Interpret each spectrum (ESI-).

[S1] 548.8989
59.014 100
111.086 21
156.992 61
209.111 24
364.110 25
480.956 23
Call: Reads as salt cluster ion (C6H8O14F6P2Na3-). Eluted at 8.2 min. Energy setting: 77.

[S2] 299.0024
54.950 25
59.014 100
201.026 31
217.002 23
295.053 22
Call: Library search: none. Formula: undetermined. Losses from the precursor: H3PO4 to 201.026. Eluted at 8.2 min. Energy setting: 77.

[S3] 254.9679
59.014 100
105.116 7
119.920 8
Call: Reads as salt cluster ion (C6H9O6K2-). This scan alone may not settle the call. The spectrum may be mixed. Eluted at 8.2 min. Energy setting: 77.

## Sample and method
Organism or sample type: Escherichia coli
Acquired on: Thermo Orbitrap Exploris 240
Preparation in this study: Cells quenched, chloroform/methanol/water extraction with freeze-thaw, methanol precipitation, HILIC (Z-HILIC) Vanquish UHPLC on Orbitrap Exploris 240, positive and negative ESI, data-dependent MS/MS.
Time: 0 h
Strain: clinical isolate
Material: bacterial cell pellet
Dose: 4x MIC
Title: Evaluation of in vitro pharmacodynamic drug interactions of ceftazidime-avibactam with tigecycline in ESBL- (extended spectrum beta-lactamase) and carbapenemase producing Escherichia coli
